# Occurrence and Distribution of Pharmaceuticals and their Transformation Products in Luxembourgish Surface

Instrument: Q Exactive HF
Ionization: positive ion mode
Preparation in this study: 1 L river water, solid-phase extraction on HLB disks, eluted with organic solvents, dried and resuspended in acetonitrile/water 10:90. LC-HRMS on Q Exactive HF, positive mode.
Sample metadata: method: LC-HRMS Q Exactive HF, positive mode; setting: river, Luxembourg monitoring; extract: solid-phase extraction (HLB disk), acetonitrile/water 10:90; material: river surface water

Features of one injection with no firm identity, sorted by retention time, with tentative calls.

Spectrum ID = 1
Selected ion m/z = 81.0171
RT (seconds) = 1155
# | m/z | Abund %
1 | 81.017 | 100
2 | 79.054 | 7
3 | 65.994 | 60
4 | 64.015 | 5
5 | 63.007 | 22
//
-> Neutral losses: H2O to 63.007. No confident formula. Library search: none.

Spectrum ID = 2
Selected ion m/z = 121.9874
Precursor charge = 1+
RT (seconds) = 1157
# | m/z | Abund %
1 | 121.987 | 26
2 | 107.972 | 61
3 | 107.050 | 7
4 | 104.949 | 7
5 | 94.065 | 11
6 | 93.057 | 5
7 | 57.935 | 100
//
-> Reads as inorganic or metal-containing ion.

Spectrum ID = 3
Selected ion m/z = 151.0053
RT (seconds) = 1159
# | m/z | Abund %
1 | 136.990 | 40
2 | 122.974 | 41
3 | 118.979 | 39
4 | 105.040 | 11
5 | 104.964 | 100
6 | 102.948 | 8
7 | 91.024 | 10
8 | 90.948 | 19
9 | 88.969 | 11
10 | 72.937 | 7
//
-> Reads as iron adduct ion (FeC3H11O3+).

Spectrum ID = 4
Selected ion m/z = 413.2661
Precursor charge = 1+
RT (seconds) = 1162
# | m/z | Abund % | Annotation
1 | 413.266 | 100 | C24H38NaO4+ (precursor)
2 | 395.221 | 5 | 
3 | 310.275 | 4 | 
4 | 301.141 | 36 | C16H22NaO4+
5 | 277.117 | 5 | 
6 | 209.116 | 5 | C10H18NaO3+
7 | 189.016 | 17 | C8H6NaO4+
8 | 171.006 | 12 | 
9 | 95.086 | 4 | C7H11+
10 | 62.982 | 4 | 
//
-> Tentatively Diisooctyl phthalate, CC(C)CCCCCOC(=O)c1ccccc1C(=O)OCCCCCC(C)C or a related isomer (C24H38O4, [M+Na]+). Likely class: Benzene and substituted derivatives.
Ranked candidates for C24H38O4 [M+Na]+: Dioctyl Phthalate, CCCCCCCCOC(=O)c1ccccc1C(=O)OCCCCCCCC 0.30; Diisooctyl phthalate, CC(C)CCCCCOC(=O)c1ccccc1C(=O)OCCCCCC(C)C 0.26; CCCCCCC(C)OC(=O)c1ccccc1C(=O)OC(C)CCCCCC 0.05; something else 0.39

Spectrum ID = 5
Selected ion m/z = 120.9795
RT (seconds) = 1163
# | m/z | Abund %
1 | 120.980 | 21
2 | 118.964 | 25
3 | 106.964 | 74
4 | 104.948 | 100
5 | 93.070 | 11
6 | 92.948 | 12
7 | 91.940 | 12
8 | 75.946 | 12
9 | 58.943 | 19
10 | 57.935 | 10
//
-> Reads as inorganic or metal-containing ion.

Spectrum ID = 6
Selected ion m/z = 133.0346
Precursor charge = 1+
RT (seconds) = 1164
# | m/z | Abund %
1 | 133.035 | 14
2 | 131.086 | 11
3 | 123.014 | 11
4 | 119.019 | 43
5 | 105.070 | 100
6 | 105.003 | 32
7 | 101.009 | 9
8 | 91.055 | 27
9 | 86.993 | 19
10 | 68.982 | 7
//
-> Reads as magnesium adduct ion (MgC3H9O4+).

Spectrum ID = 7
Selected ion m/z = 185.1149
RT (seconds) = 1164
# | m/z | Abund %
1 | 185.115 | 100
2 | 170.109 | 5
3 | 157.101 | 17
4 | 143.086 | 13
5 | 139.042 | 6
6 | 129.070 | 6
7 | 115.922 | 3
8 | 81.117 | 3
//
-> No confident formula. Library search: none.

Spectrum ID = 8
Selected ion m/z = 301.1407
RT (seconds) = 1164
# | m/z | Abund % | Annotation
1 | 301.142 | 92 | C16H22NaO4+ (precursor)
2 | 287.165 | 50 | 
3 | 283.206 | 49 | 
4 | 283.169 | 33 | 
5 | 255.211 | 53 | 
6 | 241.195 | 32 | 
7 | 187.112 | 100 | C13H15O+
8 | 145.102 | 32 | C11H13+
9 | 131.086 | 47 | C10H11+
10 | 109.101 | 37 | C8H13+
//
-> Tentative composition C16H22NaO4+. Possibly formed in the source.

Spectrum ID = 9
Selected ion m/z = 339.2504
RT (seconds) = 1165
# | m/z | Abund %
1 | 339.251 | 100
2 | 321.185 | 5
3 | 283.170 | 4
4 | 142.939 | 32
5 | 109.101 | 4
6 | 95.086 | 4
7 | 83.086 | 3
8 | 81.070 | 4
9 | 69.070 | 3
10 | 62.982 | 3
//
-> Tentative composition C18H36NaO4+.

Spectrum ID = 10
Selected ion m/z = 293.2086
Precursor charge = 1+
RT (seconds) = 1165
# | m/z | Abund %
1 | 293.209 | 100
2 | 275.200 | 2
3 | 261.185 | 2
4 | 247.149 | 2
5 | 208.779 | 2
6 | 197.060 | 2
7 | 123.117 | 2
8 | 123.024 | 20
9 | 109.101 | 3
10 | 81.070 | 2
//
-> Tentative composition C16H30NaO3+. Another ion of the same compound would help confirm this.

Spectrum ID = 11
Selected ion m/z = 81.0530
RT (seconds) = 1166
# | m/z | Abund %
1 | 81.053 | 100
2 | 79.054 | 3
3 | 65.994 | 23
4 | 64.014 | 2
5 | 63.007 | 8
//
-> Tentative composition C5H6N+. What was isolated is the M+1 isotope of that ion.

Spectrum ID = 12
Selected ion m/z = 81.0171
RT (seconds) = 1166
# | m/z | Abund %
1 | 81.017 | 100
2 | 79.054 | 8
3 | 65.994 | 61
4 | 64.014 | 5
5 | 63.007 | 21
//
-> Neutral losses: H2O to 63.007. No confident formula. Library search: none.

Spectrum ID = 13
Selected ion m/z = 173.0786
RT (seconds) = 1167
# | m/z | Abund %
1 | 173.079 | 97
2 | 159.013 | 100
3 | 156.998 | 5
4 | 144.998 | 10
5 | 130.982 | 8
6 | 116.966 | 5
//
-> Tentative composition C6H14NaO4+. Another ion of the same compound would help confirm this.

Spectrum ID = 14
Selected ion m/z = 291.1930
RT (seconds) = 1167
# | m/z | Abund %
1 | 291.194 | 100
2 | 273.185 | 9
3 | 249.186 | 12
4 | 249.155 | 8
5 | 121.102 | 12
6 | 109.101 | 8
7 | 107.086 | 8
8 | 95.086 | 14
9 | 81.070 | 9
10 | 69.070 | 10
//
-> Low-mass fragments fit 121.102 C9H13+, 109.101 C8H13+, 107.086 C8H11+, 95.086 C7H11+, 81.070 C6H9+, 69.070 C5H9+. Candidate ion formulas, none certain: C16H28NaO3+ (score 0.12, explains 80%). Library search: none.

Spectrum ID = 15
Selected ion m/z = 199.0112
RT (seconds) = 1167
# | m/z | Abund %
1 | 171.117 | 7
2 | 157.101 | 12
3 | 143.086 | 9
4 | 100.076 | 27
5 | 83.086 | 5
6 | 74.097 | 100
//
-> Reads as nickel adduct ion (NiC4H13O5+). A better scan would help confirm this.

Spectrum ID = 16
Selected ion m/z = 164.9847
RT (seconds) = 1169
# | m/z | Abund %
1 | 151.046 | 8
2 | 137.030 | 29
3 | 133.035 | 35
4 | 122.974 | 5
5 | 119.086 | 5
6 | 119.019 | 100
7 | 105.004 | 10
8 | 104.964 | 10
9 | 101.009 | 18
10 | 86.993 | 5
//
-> Neutral losses: C2H4O2 to 104.964. No confident formula. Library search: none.

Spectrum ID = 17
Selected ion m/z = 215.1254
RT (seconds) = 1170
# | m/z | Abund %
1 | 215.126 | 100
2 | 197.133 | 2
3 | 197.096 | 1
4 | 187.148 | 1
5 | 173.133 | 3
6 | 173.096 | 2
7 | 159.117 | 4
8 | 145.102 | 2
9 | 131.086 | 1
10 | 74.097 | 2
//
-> Low-mass fragments fit 74.097 C4H12N+. No confident formula. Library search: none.

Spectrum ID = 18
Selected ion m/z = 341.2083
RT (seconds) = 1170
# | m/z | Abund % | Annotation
1 | 341.209 | 100 | C20H30NaO3+ (precursor)
2 | 323.200 | 8 | C20H28NaO2+
3 | 309.186 | 3 | 
4 | 159.117 | 2 | C12H15+
5 | 144.934 | 2 | 
6 | 142.939 | 2 | 
7 | 109.101 | 3 | C8H13+
8 | 95.086 | 2 | C7H11+
9 | 88.076 | 2 | 
10 | 62.982 | 4 | 
//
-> Tentative composition C20H30NaO3+.
Ranked candidates for C20H30O3 [M+Na]+: Phomactin E, CC1=CCCC2(C)OC2C(=O)C2=CCC(C)C(C)(CC1)C2(C)O 0.10; something else 0.90

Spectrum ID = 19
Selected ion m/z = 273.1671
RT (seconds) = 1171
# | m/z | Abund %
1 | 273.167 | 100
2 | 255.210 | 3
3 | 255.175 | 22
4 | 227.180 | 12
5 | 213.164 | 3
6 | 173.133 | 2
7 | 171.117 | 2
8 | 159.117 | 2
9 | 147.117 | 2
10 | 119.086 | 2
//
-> Low-mass fragments fit 173.133 C13H17+, 171.117 C13H15+, 159.117 C12H15+, 147.117 C11H15+, 119.086 C9H11+. No confident formula. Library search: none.

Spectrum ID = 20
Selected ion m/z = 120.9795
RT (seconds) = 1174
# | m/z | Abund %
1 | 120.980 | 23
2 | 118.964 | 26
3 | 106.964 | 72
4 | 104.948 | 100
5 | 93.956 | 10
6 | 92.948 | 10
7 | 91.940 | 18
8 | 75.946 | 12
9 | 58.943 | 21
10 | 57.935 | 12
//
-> Reads as inorganic or metal-containing ion.

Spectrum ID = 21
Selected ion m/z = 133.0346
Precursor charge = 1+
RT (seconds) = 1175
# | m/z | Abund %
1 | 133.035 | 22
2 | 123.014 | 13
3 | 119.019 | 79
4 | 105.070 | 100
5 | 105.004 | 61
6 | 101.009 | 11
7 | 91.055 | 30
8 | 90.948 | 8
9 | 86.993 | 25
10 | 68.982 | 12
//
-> Reads as magnesium adduct ion (MgC3H9O4+).

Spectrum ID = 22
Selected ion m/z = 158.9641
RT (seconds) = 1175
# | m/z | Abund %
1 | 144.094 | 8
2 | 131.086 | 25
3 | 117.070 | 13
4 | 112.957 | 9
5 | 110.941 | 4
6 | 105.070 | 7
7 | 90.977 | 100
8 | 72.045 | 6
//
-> Reads as inorganic or metal-containing ion.

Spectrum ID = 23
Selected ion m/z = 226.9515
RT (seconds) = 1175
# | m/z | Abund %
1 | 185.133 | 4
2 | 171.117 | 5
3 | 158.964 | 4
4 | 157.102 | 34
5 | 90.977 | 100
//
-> Reads as salt cluster ion (C3H3O6Na4+).

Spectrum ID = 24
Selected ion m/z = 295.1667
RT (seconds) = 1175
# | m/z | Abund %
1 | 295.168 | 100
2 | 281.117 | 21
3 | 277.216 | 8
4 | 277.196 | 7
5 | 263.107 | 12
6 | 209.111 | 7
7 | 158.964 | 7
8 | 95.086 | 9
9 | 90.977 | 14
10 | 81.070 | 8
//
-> Tentative composition C18H24NaO2+. Another ion of the same compound would help confirm this.

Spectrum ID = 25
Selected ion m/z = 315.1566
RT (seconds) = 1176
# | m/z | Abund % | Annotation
1 | 315.157 | 100 | C17H24NaO4+ (precursor)
2 | 301.180 | 83 | 
3 | 297.184 | 53 | 
4 | 283.169 | 51 | 
5 | 269.190 | 42 | 
6 | 255.212 | 34 | 
7 | 121.101 | 36 | C9H13+
8 | 109.101 | 34 | C8H13+
9 | 95.086 | 37 | C7H11+
10 | 62.982 | 49 | 
//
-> C17H24NaO4+; most likely C17H24O4 as [M+Na]+. No structure assigned. A better scan would help confirm this.

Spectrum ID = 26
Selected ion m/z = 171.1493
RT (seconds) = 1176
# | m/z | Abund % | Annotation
1 | 171.150 | 100 | C9H19N2O+ (precursor)
2 | 157.018 | 33 | 
3 | 156.094 | 5 | 
4 | 143.086 | 5 | 
5 | 143.002 | 4 | 
6 | 128.987 | 4 | 
7 | 89.071 | 59 | C3H9N2O+
8 | 83.086 | 7 | C6H11+
9 | 72.045 | 27 | C3H6NO+
10 | 57.070 | 2 | C4H9+
//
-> [M+H]+ of C9H18N2O; best candidate, uncertain: 3-Cyclohexyl-1,1-dimethylurea, CN(C)C(=O)NC1CCCCC1.
Ranked candidates for C9H18N2O [M+H]+: 3-Cyclohexyl-1,1-dimethylurea, CN(C)C(=O)NC1CCCCC1 0.51; something else 0.49

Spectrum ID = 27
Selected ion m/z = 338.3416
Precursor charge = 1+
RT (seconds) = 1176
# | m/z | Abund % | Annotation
1 | 338.342 | 75 | C22H44NO+ (precursor)
2 | 135.117 | 57 | C10H15+
3 | 111.117 | 53 | C8H15+
4 | 109.101 | 49 | C8H13+
5 | 97.101 | 100 | C7H13+
6 | 95.086 | 60 | C7H11+
7 | 83.086 | 92 | C6H11+
8 | 71.086 | 54 | C5H11+
9 | 69.070 | 72 | C5H9+
10 | 57.070 | 56 | C4H9+
//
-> C22H44NO+; most likely C22H43NO as [M+H]+. No structure assigned. Likely class: Fatty Acyls.

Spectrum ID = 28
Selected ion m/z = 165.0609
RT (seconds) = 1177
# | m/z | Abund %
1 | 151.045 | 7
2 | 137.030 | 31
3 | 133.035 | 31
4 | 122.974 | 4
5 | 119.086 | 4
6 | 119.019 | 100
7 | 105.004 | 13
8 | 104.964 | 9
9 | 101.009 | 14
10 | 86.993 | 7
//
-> Reads as magnesium adduct ion (MgC4H13O5+).

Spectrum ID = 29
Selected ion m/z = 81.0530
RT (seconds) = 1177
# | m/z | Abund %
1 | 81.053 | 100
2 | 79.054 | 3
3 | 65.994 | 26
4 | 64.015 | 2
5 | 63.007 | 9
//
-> Tentative composition C5H6N+. What was isolated is the M+1 isotope of that ion.

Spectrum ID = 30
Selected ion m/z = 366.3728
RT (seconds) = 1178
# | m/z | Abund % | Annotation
1 | 366.373 | 46 | C24H48NO+ (precursor)
2 | 135.117 | 47 | C10H15+
3 | 111.117 | 47 | C8H15+
4 | 97.101 | 100 | C7H13+
5 | 95.086 | 60 | C7H11+
6 | 83.086 | 89 | C6H11+
7 | 81.070 | 45 | C6H9+
8 | 71.086 | 50 | C5H11+
9 | 69.070 | 67 | C5H9+
10 | 57.070 | 62 | C4H9+
//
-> C24H48NO+; most likely C24H47NO as [M+H]+. No structure assigned. Likely class: Fatty Acyls.

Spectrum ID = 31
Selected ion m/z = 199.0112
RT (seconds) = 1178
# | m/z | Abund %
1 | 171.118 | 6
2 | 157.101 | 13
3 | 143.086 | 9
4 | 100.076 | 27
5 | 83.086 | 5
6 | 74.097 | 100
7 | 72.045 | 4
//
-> Reads as nickel adduct ion (NiC4H13O5+). A better scan would help confirm this.

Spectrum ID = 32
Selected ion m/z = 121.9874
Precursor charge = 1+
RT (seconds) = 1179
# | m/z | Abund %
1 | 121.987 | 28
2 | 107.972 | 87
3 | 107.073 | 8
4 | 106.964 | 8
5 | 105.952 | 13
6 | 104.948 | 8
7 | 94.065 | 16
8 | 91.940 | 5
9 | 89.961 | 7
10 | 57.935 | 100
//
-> Reads as inorganic or metal-containing ion.

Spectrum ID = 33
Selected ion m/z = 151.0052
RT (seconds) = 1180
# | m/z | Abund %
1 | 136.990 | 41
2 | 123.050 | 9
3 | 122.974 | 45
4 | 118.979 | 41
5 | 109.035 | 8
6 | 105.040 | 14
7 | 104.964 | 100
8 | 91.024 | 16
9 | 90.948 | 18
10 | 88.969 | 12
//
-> Reads as iron adduct ion (FeC3H11O3+).

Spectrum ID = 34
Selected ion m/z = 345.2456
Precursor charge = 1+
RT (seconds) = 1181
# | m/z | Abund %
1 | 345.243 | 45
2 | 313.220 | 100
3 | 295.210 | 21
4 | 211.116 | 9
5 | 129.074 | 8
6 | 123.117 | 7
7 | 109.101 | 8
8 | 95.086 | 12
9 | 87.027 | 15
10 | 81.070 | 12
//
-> Neutral losses: CH4O to 313.220. Low-mass fragments fit 123.117 C9H15+, 109.101 C8H13+, 95.086 C7H11+, 81.070 C6H9+. Candidate ion formulas, none certain: C19H37O3S+ (score 0.31, explains 87%). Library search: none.
